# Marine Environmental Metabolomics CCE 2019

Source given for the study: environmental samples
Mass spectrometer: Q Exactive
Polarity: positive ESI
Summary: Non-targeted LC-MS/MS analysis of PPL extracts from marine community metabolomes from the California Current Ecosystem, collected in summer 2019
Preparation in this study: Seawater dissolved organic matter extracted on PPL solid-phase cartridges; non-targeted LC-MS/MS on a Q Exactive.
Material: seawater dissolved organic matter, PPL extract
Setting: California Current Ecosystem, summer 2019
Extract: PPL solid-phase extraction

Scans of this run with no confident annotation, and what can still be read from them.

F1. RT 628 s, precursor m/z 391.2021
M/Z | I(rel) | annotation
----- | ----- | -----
91.0547 | 2 | 
95.0861 | 2 | 
119.0857 | 2 | 
149.0235 | 22 | 
183.1168 | 2 | 
211.1480 | 2 | 
239.1428 | 2 | 
251.0468 | 100 | C12H12O4P+
271.1692 | 2 | 
281.1542 | 2 | 
299.1643 | 3 | 
321.1251 | 34 | C17H22O4P+ (loss of C5H10)
331.1904 | 4 | 
391.2043 | 17 | C22H32O4P+ (precursor)
Ion C22H32O4P+, likely [M+H]+ of C22H31O4P; structure open. Likely class: Organic phosphoric acids and derivatives. (p = 0.96).
Chance of each structure for C22H31O4P [M+H]+: bis[4-(2-methylbutan-2-yl)phenyl] hydrogen phosphate, CCC(C)(C)c1ccc(OP(=O)(O)Oc2ccc(C(C)(C)CC)cc2)cc1, p=0.11; not listed, p=0.89

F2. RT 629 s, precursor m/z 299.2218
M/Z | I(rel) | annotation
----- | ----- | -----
81.0706 | 44 | C6H9+
83.0862 | 18 | C6H11+
93.0705 | 29 | C7H9+
95.0861 | 66 | C7H11+
105.0703 | 22 | C8H9+
107.0861 | 20 | C8H11+
109.1018 | 42 | C8H13+
119.0859 | 30 | C9H11+
121.1017 | 28 | C9H13+
123.0808 | 17 | C8H11O+
123.1172 | 17 | C9H15+
133.1016 | 34 | C10H13+
137.0965 | 20 | C9H13O+
145.1014 | 22 | C11H13+
147.1171 | 20 | C11H15+
157.1015 | 19 | C12H13+
159.1172 | 19 | C12H15+
169.1018 | 27 | 
183.1163 | 30 | 
197.1326 | 58 | C15H17+
211.1134 | 26 | 
211.1484 | 51 | C16H19+ (loss of CH12O4)
221.1338 | 33 | 
225.1277 | 54 | 
225.1637 | 27 | 
239.1066 | 22 | 
239.1434 | 100 | 
239.1803 | 23 | 
249.1857 | 38 | C16H25O2+ (loss of CH6O2)
253.1591 | 23 | 
253.1952 | 21 | 
257.1534 | 18 | 
267.1371 | 56 | 
267.1743 | 20 | 
281.1537 | 19 | 
285.2063 | 30 | C16H29O4+ (loss of CH2)
Ion formula C17H31O4+; adduct and structure open. A better scan would help confirm this. (p = 0.98)

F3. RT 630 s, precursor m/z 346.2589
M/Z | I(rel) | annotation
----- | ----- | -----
81.0706 | 29 | C6H9+
83.0862 | 11 | C6H11+
93.0705 | 12 | C7H9+
95.0860 | 32 | C7H11+
107.0861 | 26 | C8H11+
109.1016 | 21 | C8H13+
111.0443 | 17 | C6H7O2+
121.1016 | 16 | C9H13+
133.1016 | 13 | C10H13+
135.1172 | 13 | C10H15+
145.1014 | 17 | C11H13+
187.1481 | 19 | C14H19+
191.1801 | 15 | 
195.1170 | 11 | 
201.1643 | 16 | C15H21+
209.1329 | 26 | 
209.1900 | 17 | C14H25O+
211.1469 | 15 | 
219.1743 | 19 | C15H23O+
223.1697 | 15 | 
229.1597 | 20 | C16H21O+
237.1283 | 22 | 
237.1855 | 37 | C15H25O2+
247.1693 | 57 | C16H23O2+ (loss of C2H13NO3)
251.2019 | 14 | C16H27O2+ (loss of C2H9NO3)
255.1382 | 11 | 
255.1971 | 17 | C15H27O3+ (loss of C3H9NO2)
265.1800 | 78 | C16H25O3+ (loss of C2H11NO2)
269.1543 | 44 | 
269.1892 | 12 | 
279.1962 | 20 | C17H27O3+ (loss of CH9NO2)
283.1905 | 100 | C16H27O4+ (loss of C2H9NO)
286.1887 | 19 | 
297.1518 | 28 | 
297.2084 | 34 | C17H29O4+ (loss of CH7NO)
314.1826 | 21 | 
Ion C18H36NO5+, likely [M+NH4]+ of C18H32O5; structure open. (p = 0.83)

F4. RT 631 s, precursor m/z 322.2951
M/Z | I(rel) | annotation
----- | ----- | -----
85.1018 | 35 | C6H13+
89.0603 | 100 | 
95.0861 | 4 | C7H11+
97.1018 | 3 | 
99.1170 | 2 | 
107.0708 | 8 | C4H11O3+
109.1017 | 3 | 
119.0858 | 3 | 
121.1017 | 3 | 
130.0868 | 4 | 
133.0862 | 30 | 
135.1172 | 2 | 
145.1015 | 3 | 
151.0966 | 99 | C6H15O4+
171.1167 | 3 | 
173.1327 | 2 | 
185.1333 | 3 | 
213.1275 | 3 | 
227.1795 | 2 | 
237.1855 | 4 | 
245.1546 | 2 | 
273.1493 | 3 | 
278.1907 | 3 | 
290.1827 | 2 | 
305.2114 | 3 | 
305.2689 | 25 | C17H37O4+ (loss of NH3)
Tentatively 2-[2-(2-undecoxyethoxy)ethoxy]ethanol, CCCCCCCCCCCOCCOCCOCCO or a related isomer (C17H36O4, [M+NH4]+). Likely class: Organooxygen compounds. (p = 0.68).
Chance of each structure for C17H36O4 [M+NH4]+: 2-[2-(2-undecoxyethoxy)ethoxy]ethanol, CCCCCCCCCCCOCCOCCOCCO, p=0.68; 2-[2-[2-(9-methyldecoxy)ethoxy]ethoxy]ethanol, CC(C)CCCCCCCCOCCOCCOCCO, p=0.07; not listed, p=0.25

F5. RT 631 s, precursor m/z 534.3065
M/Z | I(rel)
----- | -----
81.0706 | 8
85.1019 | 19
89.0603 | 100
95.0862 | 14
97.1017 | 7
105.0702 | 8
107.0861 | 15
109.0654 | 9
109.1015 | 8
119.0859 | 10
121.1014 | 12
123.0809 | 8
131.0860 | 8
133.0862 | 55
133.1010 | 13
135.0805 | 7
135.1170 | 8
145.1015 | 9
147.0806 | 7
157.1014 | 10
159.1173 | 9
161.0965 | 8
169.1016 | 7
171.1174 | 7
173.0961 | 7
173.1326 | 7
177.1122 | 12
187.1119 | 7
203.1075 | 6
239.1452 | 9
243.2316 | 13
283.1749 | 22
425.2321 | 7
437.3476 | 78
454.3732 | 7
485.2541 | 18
Low-mass fragments fit 173.1326 C13H17+, 171.1174 C13H15+, 169.1016 C13H13+, 159.1173 C12H15+, 157.1014 C12H13+, 145.1015 C11H13+, 135.1170 C10H15+, 133.1010 C10H13+, 133.0862 C6H13O3+, 131.0860 C10H11+, 123.0809 C8H11O+, 121.1014 C9H13+, 119.0859 C9H11+, 109.1015 C8H13+, 109.0654 C7H9O+, 107.0861 C8H11+, 105.0702 C8H9+, 97.1017 C7H13+, 95.0862 C7H11+, 89.0603 C4H9O2+, 85.1019 C6H13+, 81.0706 C6H9+. Often a marker: 133.0862 (polyethylene glycol unit), 89.0603 (polyethylene glycol unit); isomers are possible. No formula scored well. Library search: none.

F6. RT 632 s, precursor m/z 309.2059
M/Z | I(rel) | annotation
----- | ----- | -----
81.0705 | 4 | C6H9+
83.0862 | 6 | C6H11+
85.0291 | 4 | C4H5O2+
93.0706 | 4 | C7H9+
95.0861 | 6 | C7H11+
105.0705 | 3 | 
107.0861 | 4 | 
109.1015 | 5 | C8H13+
115.0394 | 13 | C5H7O3+
119.0859 | 5 | C9H11+
121.1015 | 5 | C9H13+
123.0443 | 3 | 
133.1015 | 9 | C10H13+
135.1169 | 4 | 
137.0599 | 17 | C8H9O2+
147.1169 | 6 | C11H15+
151.1117 | 4 | 
157.1013 | 3 | 
159.1164 | 3 | 
161.0963 | 3 | 
165.0548 | 10 | C9H9O3+
165.1272 | 3 | 
175.1120 | 5 | C12H15O+
179.1074 | 4 | C11H15O2+
193.1224 | 96 | C12H17O2+
203.1071 | 4 | 
207.1383 | 4 | 
221.1172 | 100 | C13H17O3+ (loss of C5H12O)
221.1533 | 3 | 
235.1688 | 6 | 
239.1279 | 4 | C13H19O4+ (loss of C5H10)
249.1283 | 5 | 
249.1855 | 4 | 
253.1434 | 41 | C14H21O4+ (loss of C4H8)
277.1802 | 10 | C17H25O3+ (loss of CH4O)
281.2118 | 3 | 
Ion C18H29O4+, likely [M+H]+ of C18H28O4; structure open. (p = 0.85)

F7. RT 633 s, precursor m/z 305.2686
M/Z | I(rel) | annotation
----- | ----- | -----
81.0705 | 3 | 
83.0862 | 4 | C6H11+
85.1018 | 34 | C6H13+
87.0446 | 5 | C4H7O2+
89.0603 | 100 | 
93.0705 | 3 | 
95.0860 | 5 | C7H11+
97.1018 | 4 | 
103.0760 | 3 | 
105.0702 | 3 | 
107.0708 | 7 | C4H11O3+
107.0860 | 4 | C8H11+
109.1016 | 4 | C8H13+
117.0549 | 46 | C5H9O3+
119.0858 | 4 | 
121.1015 | 3 | 
123.1173 | 3 | 
131.0859 | 3 | 
133.0862 | 21 | 
133.1010 | 4 | 
135.1171 | 3 | 
145.1016 | 3 | 
151.0966 | 38 | C6H15O4+
157.1012 | 4 | 
159.1170 | 3 | 
171.1164 | 4 | 
173.1330 | 3 | 
175.1120 | 3 | 
185.1331 | 4 | 
213.1279 | 5 | 
227.1801 | 3 | 
245.1535 | 6 | 
245.1897 | 5 | 
273.1491 | 10 | 
273.1848 | 11 | 
287.2009 | 4 | 
Tentatively 2-[2-(2-undecoxyethoxy)ethoxy]ethanol, CCCCCCCCCCCOCCOCCOCCO or a related isomer (C17H36O4, [M+H]+). Likely class: Organooxygen compounds. (p = 0.66).
Chance of each structure for C17H36O4 [M+H]+: 2-[2-(2-undecoxyethoxy)ethoxy]ethanol, CCCCCCCCCCCOCCOCCOCCO, p=0.66; 2-[2-[2-(8-methyldecoxy)ethoxy]ethoxy]ethanol, CCC(C)CCCCCCCOCCOCCOCCO, p=0.03; not listed, p=0.31

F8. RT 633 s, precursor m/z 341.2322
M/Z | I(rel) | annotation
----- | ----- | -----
81.0705 | 11 | C6H9+
83.0862 | 8 | C6H11+
95.0861 | 11 | C7H11+
107.0858 | 11 | C8H11+
109.0651 | 8 | C7H9O+
109.1016 | 8 | C8H13+
115.0393 | 60 | C5H7O3+
119.0859 | 11 | C9H11+
121.1015 | 11 | C9H13+
123.0442 | 17 | C7H7O2+
133.1014 | 22 | C10H13+
137.0599 | 39 | C8H9O2+
147.1169 | 11 | C11H15+
151.1118 | 10 | C10H15O+
153.0547 | 10 | C8H9O3+
157.1019 | 9 | C12H13+
165.0547 | 30 | C9H9O3+
175.1120 | 16 | C12H15O+
179.1067 | 25 | C11H15O2+
183.0655 | 17 | C9H11O4+
193.1224 | 82 | C12H17O2+
197.0810 | 26 | C10H13O4+
211.1334 | 9 | C12H19O3+
221.1167 | 49 | 
225.1473 | 19 | 
239.1259 | 22 | 
249.1851 | 29 | C16H25O2+ (loss of C3H8O3)
253.1431 | 65 | 
267.1412 | 13 | 
267.1715 | 11 | 
277.1808 | 16 | C17H25O3+ (loss of C2H8O2)
281.1539 | 17 | 
281.2119 | 100 | C17H29O3+ (loss of C2H4O2)
295.1910 | 8 | C17H27O4+ (loss of C2H6O)
309.1492 | 15 | 
309.2090 | 48 | 
Ion C19H33O5+, likely [M+H]+ of C19H32O5; structure open. (p = 0.79)

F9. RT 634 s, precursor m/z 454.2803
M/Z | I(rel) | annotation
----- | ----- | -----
81.0706 | 3 | 
85.1018 | 13 | C6H13+
87.0447 | 2 | 
89.0603 | 100 | 
93.0705 | 3 | 
95.0860 | 3 | 
105.0702 | 2 | 
107.0709 | 2 | 
107.0862 | 3 | 
109.1017 | 3 | 
119.0858 | 3 | 
121.1019 | 3 | 
123.1170 | 2 | 
133.0862 | 60 | 
135.0811 | 2 | 
145.1016 | 3 | 
147.1175 | 3 | 
157.1014 | 2 | 
159.1175 | 2 | 
161.0960 | 2 | 
171.1172 | 2 | 
173.1332 | 2 | 
177.1124 | 17 | 
183.1172 | 2 | 
185.1331 | 2 | 
195.1226 | 5 | C8H19O5+
239.1482 | 5 | 
283.1753 | 38 | C12H27O7+
285.1866 | 2 | 
313.1805 | 2 | 
327.1958 | 3 | 
345.2100 | 3 | 
373.2026 | 5 | C22H29O5+ (loss of C2H11NO2)
387.2177 | 2 | 
405.2313 | 5 | 
437.3478 | 7 | 
Ion C24H40NO7+, likely [M+NH4]+ of C24H36O7; structure open. (p = 0.82)

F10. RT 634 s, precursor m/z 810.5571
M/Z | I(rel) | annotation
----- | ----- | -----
83.0861 | 5 | C6H11+
85.1018 | 15 | C6H13+
87.0447 | 26 | C4H7O2+
89.0603 | 100 | C4H9O2+
91.0550 | 4 | C7H7+
93.0707 | 5 | C7H9+
95.0496 | 6 | C6H7O+
99.0445 | 3 | 
105.0703 | 4 | 
107.0860 | 4 | 
109.1012 | 4 | C8H13+
119.0852 | 5 | C9H11+
121.0651 | 14 | C8H9O+
121.1013 | 5 | C9H13+
131.0706 | 10 | C6H11O3+
133.0860 | 54 | C6H13O3+
135.0803 | 8 | C9H11O+
137.0604 | 3 | 
145.0653 | 4 | 
147.0807 | 12 | C10H11O+
149.0593 | 4 | C9H9O2+
149.0965 | 9 | C10H13O+
163.0745 | 3 | 
165.0911 | 8 | C10H13O2+
173.0964 | 4 | 
175.1121 | 4 | 
177.1124 | 14 | C8H17O4+
184.0730 | 8 | 
191.1077 | 5 | C12H15O2+
209.1176 | 3 | 
213.1274 | 4 | 
247.2061 | 20 | C17H27O+
258.2469 | 3 | 
273.2232 | 4 | 
291.2328 | 22 | C19H31O2+
781.5927 | 4 | 
Tentatively CCCCCCCCCc1ccc(OCCOCCOCCOCCOCCOCCOCCOCCOCCOCCOCCOCCOCCO)cc1 or a related isomer (C41H76O14, [M+NH4]+). (p = 0.52).
Chance of each structure for C41H76O14 [M+NH4]+: CCCCCCCCCc1ccc(OCCOCCOCCOCCOCCOCCOCCOCCOCCOCCOCCOCCOCCO)cc1, p=0.23; CCCCCCC(C)(C)c1ccc(OCCOCCOCCOCCOCCOCCOCCOCCOCCOCCOCCOCCOCCO)cc1, p=0.05; CCC(C)CCC(CC)c1ccc(OCCOCCOCCOCCOCCOCCOCCOCCOCCOCCOCCOCCOCCO)cc1, p=0.05; CCCCCC(C)(CC)c1ccc(OCCOCCOCCOCCOCCOCCOCCOCCOCCOCCOCCOCCOCCO)cc1, p=0.03; not listed, p=0.64

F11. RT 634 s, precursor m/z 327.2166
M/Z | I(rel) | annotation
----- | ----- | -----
81.0706 | 7 | C6H9+
93.0705 | 6 | C7H9+
95.0860 | 12 | C7H11+
99.0810 | 8 | C6H11O+
99.0920 | 8 | 
100.0759 | 4 | 
107.0859 | 9 | C8H11+
109.1015 | 9 | C8H13+
119.0861 | 5 | C9H11+
121.1015 | 7 | C9H13+
123.0806 | 4 | C8H11O+
123.1168 | 4 | C9H15+
133.1012 | 6 | C10H13+
135.1169 | 7 | C10H15+
145.1014 | 4 | 
147.1170 | 4 | 
165.0911 | 9 | C10H13O2+
179.1066 | 20 | C11H15O2+
183.1166 | 5 | 
186.2213 | 4 | 
187.2250 | 7 | 
207.1015 | 53 | 
221.1540 | 10 | C14H21O2+
225.1280 | 7 | C16H17O+
235.1699 | 8 | C15H23O2+ (loss of C3H8O3)
239.1276 | 9 | 
253.1231 | 5 | 
253.1595 | 7 | 
263.1642 | 100 | C16H23O3+ (loss of C2H8O2)
267.1384 | 8 | 
267.1746 | 13 | 
268.2632 | 5 | 
277.2166 | 19 | 
295.1341 | 4 | 
295.1906 | 66 | C17H27O4+ (loss of CH4O)
295.2268 | 21 | 
Ion formula probably C18H31O5+. (p = 0.75)

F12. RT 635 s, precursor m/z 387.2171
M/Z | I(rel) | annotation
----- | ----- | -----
81.0704 | 25 | C6H9+
95.0860 | 29 | C7H11+
105.0705 | 21 | C8H9+
107.0861 | 23 | C8H11+
109.1016 | 32 | C8H13+
119.0859 | 31 | C9H11+
121.1016 | 26 | C9H13+
123.0807 | 20 | C8H11O+
131.0859 | 20 | C10H11+
133.1010 | 33 | C10H13+
135.0809 | 19 | C9H11O+
145.1010 | 25 | C11H13+
157.1014 | 19 | C12H13+
159.1172 | 24 | C12H15+
171.1169 | 25 | C13H15+
177.0916 | 20 | C11H13O2+
185.0963 | 19 | C13H13O+
199.1118 | 19 | C14H15O+
211.1485 | 19 | C16H19+
225.1277 | 19 | C16H17O+
225.1645 | 21 | C17H21+
227.2204 | 33 | 
239.1432 | 22 | C17H19O+
253.1593 | 29 | C18H21O+
267.1743 | 36 | C19H23O+
277.1588 | 21 | C20H21O+
281.1537 | 22 | C19H21O2+
295.1696 | 52 | C20H23O2+ (loss of C3H8O3)
309.1852 | 28 | C21H25O2+ (loss of C2H6O3)
313.1805 | 29 | C20H25O3+ (loss of C3H6O2)
323.1665 | 25 | C21H23O3+ (loss of C2H8O2)
327.1959 | 35 | C21H27O3+ (loss of C2H4O2)
337.1798 | 20 | C22H25O3+ (loss of CH6O2)
355.1906 | 54 | C22H27O4+ (loss of CH4O)
369.2432 | 25 | 
387.2160 | 100 | C23H31O5+ (precursor)
Ion formula probably C23H31O5+. (p = 0.83)

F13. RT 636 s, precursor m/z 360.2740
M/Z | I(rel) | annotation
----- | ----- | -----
81.0706 | 32 | C6H9+
83.0499 | 14 | C5H7O+
91.0547 | 17 | C7H7+
93.0705 | 19 | C7H9+
95.0861 | 37 | C7H11+
107.0861 | 20 | C8H11+
109.1016 | 30 | C8H13+
111.0444 | 52 | C6H7O2+
115.0757 | 20 | C6H11O2+
119.0859 | 63 | C9H11+
121.1016 | 20 | C9H13+
123.1171 | 15 | C9H15+
129.0549 | 34 | C6H9O3+
133.1014 | 14 | C10H13+
135.1172 | 16 | C10H15+
143.0708 | 27 | C7H11O3+
161.0812 | 18 | C7H13O4+
163.0755 | 22 | C10H11O2+
209.1330 | 39 | 
215.1785 | 15 | 
223.1489 | 38 | 
225.1634 | 15 | 
233.1905 | 17 | C16H25O+
243.1746 | 16 | C17H23O+
251.1437 | 46 | 
251.2005 | 66 | C16H27O2+
261.1851 | 54 | C17H25O2+ (loss of C2H13NO3)
269.1541 | 20 | 
279.1388 | 17 | 
279.1956 | 100 | C17H27O3+ (loss of C2H11NO2)
283.1696 | 78 | 
293.2143 | 15 | 
297.2064 | 78 | C17H29O4+ (loss of C2H9NO)
311.1658 | 42 | 
311.2231 | 62 | C18H31O4+ (loss of CH7NO)
343.1915 | 15 | 
Ion formula probably C19H38NO5+. (p = 0.81)

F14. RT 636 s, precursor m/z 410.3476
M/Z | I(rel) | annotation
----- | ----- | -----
83.0861 | 2 | 
85.1017 | 19 | C6H13+
87.0446 | 2 | 
89.0602 | 100 | 
97.1016 | 5 | C7H13+
117.0911 | 2 | 
133.0859 | 57 | 
151.0964 | 4 | C6H15O4+
177.1120 | 10 | 
195.1225 | 3 | 
239.1486 | 19 | 
243.2315 | 5 | 
287.2578 | 2 | 
393.3206 | 23 | 
Tentatively 2-[2-[2-[2-(2-undecoxyethoxy)ethoxy]ethoxy]ethoxy]ethanol, CCCCCCCCCCCOCCOCCOCCOCCOCCO or a related isomer (C21H44O6, [M+NH4]+). Likely class: Organooxygen compounds. (p = 0.66).
Chance of each structure for C21H44O6 [M+NH4]+: 2-[2-[2-[2-(2-undecoxyethoxy)ethoxy]ethoxy]ethoxy]ethanol, CCCCCCCCCCCOCCOCCOCCOCCOCCO, p=0.66; CC(C)CCCCCCCCOCCOCCOCCOCCOCCO, p=0.05; not listed, p=0.29

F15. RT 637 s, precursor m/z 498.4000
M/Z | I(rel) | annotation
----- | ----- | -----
79.0549 | 2 | 
81.0706 | 3 | 
83.0862 | 5 | C6H11+
85.1018 | 17 | C6H13+
87.0446 | 4 | 
89.0603 | 100 | C4H9O2+
93.0704 | 3 | 
95.0860 | 2 | 
97.1017 | 13 | C7H13+
99.1174 | 2 | 
107.0860 | 6 | C8H11+
109.1015 | 2 | 
117.0912 | 5 | C6H13O2+
119.0858 | 2 | 
121.1015 | 2 | 
125.0963 | 15 | C8H13O+
133.0861 | 60 | C6H13O3+
135.0808 | 4 | C9H11O+
153.0911 | 3 | 
155.1797 | 3 | 
177.1123 | 14 | C8H17O4+
203.1277 | 9 | C10H19O4+
221.1370 | 3 | 
239.1483 | 3 | 
243.2319 | 6 | C15H31O2+
247.0916 | 3 | 
277.1212 | 2 | 
279.1172 | 34 | 
283.1755 | 3 | 
287.2584 | 5 | 
327.2013 | 12 | C14H31O8+
449.2068 | 2 | 
481.3738 | 13 | C25H53O8+ (loss of NH3)
Tentatively CCCCCCCCCCCOCCOCCOCCOCCOCCOCCOCCO or a related isomer (C25H52O8, [M+NH4]+). Likely class: Organooxygen compounds. (p = 0.51).
Chance of each structure for C25H52O8 [M+NH4]+: CCCCCCCCCCCOCCOCCOCCOCCOCCOCCOCCO, p=0.27; not listed, p=0.73

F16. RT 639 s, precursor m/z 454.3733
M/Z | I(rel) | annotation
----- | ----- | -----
81.0705 | 4 | 
83.0862 | 3 | 
85.1018 | 21 | C6H13+
87.0448 | 4 | 
89.0603 | 100 | C4H9O2+
95.0862 | 5 | C7H11+
97.1018 | 4 | C7H13+
99.1174 | 3 | 
105.0705 | 3 | 
107.0861 | 3 | 
109.1017 | 3 | 
117.0915 | 4 | 
119.0860 | 4 | 
121.1015 | 4 | 
133.0861 | 53 | C6H13O3+
145.1017 | 3 | 
147.0812 | 3 | 
147.1171 | 3 | 
149.0963 | 3 | 
159.1174 | 3 | 
171.1168 | 3 | 
173.1329 | 3 | 
177.1126 | 13 | C8H17O4+
195.1213 | 3 | 
203.1075 | 3 | 
239.1470 | 4 | 
243.2321 | 7 | C15H31O2+
253.1592 | 3 | 
271.1703 | 3 | 
283.1753 | 17 | C12H27O7+
295.1684 | 3 | 
313.1800 | 4 | 
345.2061 | 4 | 
373.2003 | 4 | 
405.2301 | 5 | 
437.3473 | 17 | C23H49O7+ (loss of NH3)
Tentatively CCCCCCCCCCCOCCOCCOCCOCCOCCOCCO or a related isomer (C23H48O7, [M+NH4]+). Likely class: Organooxygen compounds. (p = 0.64).
Chance of each structure for C23H48O7 [M+NH4]+: CCCCCCCCCCCOCCOCCOCCOCCOCCOCCO, p=0.64; not listed, p=0.36
